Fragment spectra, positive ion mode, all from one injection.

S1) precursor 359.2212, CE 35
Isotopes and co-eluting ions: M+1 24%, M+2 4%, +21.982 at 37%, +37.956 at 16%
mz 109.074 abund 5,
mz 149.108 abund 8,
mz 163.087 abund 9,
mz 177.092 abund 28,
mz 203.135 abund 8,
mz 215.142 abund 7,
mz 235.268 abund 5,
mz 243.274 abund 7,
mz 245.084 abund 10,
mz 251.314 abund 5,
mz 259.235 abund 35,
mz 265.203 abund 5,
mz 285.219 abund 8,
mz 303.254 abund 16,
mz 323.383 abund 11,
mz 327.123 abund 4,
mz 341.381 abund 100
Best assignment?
Best ion formula, uncertain: C22H31O4+. This ion alone may not settle the call. Some main peaks are unassigned, so the spectrum may be mixed. tR 4688 s.

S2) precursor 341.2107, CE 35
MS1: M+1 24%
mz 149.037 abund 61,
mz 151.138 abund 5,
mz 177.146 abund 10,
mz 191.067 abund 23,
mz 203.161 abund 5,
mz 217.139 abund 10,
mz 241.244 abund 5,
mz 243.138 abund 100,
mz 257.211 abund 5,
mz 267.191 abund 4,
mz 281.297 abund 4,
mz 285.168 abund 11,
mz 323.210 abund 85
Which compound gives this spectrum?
Best ion formula, uncertain: C22H29O3+. Some main peaks are unassigned, so the spectrum may be mixed. tR 4688 s.

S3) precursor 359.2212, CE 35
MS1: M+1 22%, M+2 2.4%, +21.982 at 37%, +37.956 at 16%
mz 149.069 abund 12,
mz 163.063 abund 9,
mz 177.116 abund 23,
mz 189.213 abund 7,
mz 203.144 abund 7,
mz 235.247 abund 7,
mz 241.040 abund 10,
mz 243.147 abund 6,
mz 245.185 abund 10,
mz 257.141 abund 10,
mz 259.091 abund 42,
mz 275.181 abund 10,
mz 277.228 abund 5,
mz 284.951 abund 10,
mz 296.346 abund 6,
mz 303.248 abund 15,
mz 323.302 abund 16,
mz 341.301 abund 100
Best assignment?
Best ion formula, uncertain: C22H31O4+. Some main peaks are unassigned, so the spectrum may be mixed. tR 4691 s.

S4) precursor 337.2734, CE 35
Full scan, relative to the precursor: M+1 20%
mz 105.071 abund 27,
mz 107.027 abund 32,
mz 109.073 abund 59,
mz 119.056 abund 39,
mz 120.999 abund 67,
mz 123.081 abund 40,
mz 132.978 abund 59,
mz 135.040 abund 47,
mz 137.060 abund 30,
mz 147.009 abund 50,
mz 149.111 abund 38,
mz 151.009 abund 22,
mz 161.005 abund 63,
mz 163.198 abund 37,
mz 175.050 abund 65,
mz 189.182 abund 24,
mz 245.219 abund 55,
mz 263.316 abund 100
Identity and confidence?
Best ion formula, uncertain: C21H37O3+. Some main peaks are unassigned, so the spectrum may be mixed. tR 4692 s.

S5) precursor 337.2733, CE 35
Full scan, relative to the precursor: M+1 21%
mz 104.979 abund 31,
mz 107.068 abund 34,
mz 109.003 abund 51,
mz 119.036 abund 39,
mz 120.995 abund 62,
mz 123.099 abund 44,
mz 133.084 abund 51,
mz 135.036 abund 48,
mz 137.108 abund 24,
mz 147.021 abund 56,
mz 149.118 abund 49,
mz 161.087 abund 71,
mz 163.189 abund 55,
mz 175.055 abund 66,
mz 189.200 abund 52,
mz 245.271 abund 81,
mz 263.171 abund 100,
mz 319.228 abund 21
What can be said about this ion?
Formula: undetermined. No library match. tR 4699 s.

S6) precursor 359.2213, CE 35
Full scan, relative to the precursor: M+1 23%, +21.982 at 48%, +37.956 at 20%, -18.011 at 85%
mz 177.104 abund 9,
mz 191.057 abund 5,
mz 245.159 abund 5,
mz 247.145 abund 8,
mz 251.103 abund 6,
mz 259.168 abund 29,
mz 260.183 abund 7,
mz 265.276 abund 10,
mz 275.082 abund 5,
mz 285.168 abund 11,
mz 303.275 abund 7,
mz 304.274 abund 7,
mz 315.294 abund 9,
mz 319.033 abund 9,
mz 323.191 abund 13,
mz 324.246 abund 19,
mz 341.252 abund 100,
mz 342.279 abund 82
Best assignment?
Best ion formula, uncertain: C22H31O4+. A better scan would help confirm this. Some main peaks are unassigned, so the spectrum may be mixed. tR 4707 s.

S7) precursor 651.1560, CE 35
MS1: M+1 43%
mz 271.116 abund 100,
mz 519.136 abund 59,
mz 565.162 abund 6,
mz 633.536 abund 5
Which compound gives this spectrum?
Composition C29H31O17+; not identified further. A better scan would help confirm this. tR 4707 s.

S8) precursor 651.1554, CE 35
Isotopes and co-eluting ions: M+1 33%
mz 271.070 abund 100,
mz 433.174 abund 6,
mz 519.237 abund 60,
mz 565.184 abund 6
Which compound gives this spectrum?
Composition C29H31O17+; not identified further. A better scan would help confirm this. Some main peaks are unassigned, so the spectrum may be mixed. tR 4716 s.

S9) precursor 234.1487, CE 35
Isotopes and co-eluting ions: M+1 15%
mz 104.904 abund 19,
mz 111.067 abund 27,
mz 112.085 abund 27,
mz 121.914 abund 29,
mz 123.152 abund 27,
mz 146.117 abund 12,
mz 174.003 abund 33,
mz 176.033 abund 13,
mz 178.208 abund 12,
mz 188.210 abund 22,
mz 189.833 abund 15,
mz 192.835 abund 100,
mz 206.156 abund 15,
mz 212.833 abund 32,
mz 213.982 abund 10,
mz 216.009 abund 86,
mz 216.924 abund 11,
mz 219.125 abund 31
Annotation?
Best ion formula, uncertain: C14H20NO2+. Some main peaks are unassigned, so the spectrum may be mixed. tR 4724 s.

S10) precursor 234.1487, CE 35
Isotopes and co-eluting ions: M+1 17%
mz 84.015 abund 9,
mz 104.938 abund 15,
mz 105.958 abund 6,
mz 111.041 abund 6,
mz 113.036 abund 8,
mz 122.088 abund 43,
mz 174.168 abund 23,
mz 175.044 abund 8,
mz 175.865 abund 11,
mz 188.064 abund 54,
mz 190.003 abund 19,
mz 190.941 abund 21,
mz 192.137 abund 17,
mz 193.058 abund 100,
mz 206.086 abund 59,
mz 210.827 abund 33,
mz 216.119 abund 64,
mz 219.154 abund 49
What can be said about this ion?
Best ion formula, uncertain: C14H20NO2+. Some main peaks are unassigned, so the spectrum may be mixed. tR 4728 s.

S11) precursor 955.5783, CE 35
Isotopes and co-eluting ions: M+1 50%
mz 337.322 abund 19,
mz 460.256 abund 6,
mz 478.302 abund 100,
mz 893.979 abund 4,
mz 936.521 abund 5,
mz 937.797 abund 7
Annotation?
A weak lead: LPE 18:2, C23H44NO7P, [2M+H]+. This ion alone may not settle the call. tR 4773 s.
Fragment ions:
- 337.322 C21H41N2O+

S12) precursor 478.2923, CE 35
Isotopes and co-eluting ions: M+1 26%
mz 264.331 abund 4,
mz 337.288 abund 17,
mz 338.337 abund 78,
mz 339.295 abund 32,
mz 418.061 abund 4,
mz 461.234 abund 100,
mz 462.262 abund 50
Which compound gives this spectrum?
Best ion formula, uncertain: C23H45NO7P+. A better scan would help confirm this. Some main peaks are unassigned, so the spectrum may be mixed. tR 4774 s.

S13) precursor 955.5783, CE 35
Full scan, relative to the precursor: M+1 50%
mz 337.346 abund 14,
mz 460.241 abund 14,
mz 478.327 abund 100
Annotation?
A weak lead: LPE 18:2, C23H44NO7P, [2M+H]+. This ion alone may not settle the call. tR 4774 s.
Fragment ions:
- 337.346 C23H45O+

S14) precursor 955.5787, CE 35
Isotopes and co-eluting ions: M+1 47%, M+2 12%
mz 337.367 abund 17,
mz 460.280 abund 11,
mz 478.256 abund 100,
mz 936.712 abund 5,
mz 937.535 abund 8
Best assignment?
A weak lead: LPE 18:2, C23H44NO7P, [2M+H]+. This ion alone may not settle the call. tR 4777 s.
Fragment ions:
- 478.256 C22H41NO8P+

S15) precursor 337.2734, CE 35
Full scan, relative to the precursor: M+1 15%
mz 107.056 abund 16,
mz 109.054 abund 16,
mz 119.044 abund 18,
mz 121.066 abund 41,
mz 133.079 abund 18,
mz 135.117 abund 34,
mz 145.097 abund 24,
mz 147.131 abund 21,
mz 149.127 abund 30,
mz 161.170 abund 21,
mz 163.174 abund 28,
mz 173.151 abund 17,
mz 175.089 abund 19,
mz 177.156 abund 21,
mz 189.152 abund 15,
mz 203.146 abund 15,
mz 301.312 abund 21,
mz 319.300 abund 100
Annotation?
Best ion formula, uncertain: C21H37O3+. The call may need more than this one scan. Some main peaks are unassigned, so the spectrum may be mixed. tR 4778 s.

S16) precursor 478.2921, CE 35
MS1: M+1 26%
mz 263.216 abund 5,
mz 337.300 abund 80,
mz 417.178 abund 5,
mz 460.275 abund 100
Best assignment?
Best ion formula, uncertain: C23H45NO7P+. A better scan would help confirm this. tR 4791 s.

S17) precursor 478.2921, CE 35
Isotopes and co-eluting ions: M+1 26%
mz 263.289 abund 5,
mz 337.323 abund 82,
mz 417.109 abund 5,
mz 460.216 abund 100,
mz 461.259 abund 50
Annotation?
Best ion formula, uncertain: C23H45NO7P+. A better scan would help confirm this. Some main peaks are unassigned, so the spectrum may be mixed. tR 4791 s.

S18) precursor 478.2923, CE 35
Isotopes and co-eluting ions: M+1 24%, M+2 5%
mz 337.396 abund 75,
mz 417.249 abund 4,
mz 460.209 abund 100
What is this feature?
Best ion formula, uncertain: C23H45NO7P+. A better scan would help confirm this. Some main peaks are unassigned, so the spectrum may be mixed. tR 4795 s.

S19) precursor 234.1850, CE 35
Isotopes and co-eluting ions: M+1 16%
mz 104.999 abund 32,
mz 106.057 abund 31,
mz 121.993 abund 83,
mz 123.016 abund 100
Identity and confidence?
Best ion formula, uncertain: C15H24NO+. Some main peaks are unassigned, so the spectrum may be mixed. tR 4796 s.

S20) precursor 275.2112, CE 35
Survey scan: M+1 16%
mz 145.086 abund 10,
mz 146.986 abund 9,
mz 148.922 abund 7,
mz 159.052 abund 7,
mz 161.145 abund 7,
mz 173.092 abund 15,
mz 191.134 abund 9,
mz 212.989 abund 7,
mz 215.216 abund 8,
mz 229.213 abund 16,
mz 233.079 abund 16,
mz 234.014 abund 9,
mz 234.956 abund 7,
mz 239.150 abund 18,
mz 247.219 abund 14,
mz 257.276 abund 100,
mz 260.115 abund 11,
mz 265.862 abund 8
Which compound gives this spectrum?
Formula: undetermined. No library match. tR 4796 s.

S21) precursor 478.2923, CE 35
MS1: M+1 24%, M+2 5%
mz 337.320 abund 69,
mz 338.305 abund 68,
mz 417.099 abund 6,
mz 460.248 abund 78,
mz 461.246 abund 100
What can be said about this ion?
Best ion formula, uncertain: C23H45NO7P+. A better scan would help confirm this. Some main peaks are unassigned, so the spectrum may be mixed. tR 4796 s.

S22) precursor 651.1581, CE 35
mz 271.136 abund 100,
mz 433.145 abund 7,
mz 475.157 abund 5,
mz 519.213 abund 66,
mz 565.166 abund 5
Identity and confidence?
Best ion formula, uncertain: C29H31O17+. A better scan would help confirm this. Some main peaks are unassigned, so the spectrum may be mixed. tR 4801 s.

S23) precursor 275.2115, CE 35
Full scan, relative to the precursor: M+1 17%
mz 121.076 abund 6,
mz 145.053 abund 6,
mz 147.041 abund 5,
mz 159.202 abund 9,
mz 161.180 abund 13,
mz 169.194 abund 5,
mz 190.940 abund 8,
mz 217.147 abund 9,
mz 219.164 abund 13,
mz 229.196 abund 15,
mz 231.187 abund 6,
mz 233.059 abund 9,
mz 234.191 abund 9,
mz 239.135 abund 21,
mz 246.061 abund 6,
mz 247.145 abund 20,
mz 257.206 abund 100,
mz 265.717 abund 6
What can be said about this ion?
Best ion formula, uncertain: C17H27N2O+. Some main peaks are unassigned, so the spectrum may be mixed. tR 4803 s.

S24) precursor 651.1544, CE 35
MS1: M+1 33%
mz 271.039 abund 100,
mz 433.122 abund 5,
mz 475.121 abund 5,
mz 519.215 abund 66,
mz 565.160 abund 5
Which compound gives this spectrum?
Composition C29H31O17+; not identified further. A better scan would help confirm this. tR 4811 s.

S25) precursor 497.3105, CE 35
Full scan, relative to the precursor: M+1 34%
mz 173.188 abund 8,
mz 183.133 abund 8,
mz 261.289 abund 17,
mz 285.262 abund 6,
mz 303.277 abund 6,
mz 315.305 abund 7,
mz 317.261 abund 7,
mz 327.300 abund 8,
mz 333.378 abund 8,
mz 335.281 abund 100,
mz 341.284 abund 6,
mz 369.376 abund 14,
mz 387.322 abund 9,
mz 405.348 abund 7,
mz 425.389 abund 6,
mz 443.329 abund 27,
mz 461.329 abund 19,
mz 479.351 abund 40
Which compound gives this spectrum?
Best ion formula, uncertain: C27H45O8+. Some main peaks are unassigned, so the spectrum may be mixed. tR 4828 s.

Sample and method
Listed for the study as a whole: Petroselinum crispum, blank sample
MS platform: LTQ-FT (Thermo Fisher Scientific)
Sample metadata: organism: Petroselinum crispum; cultivar: Paramount; treatment: cultivation shelf grown
Project: LC-MS analysis of parsley
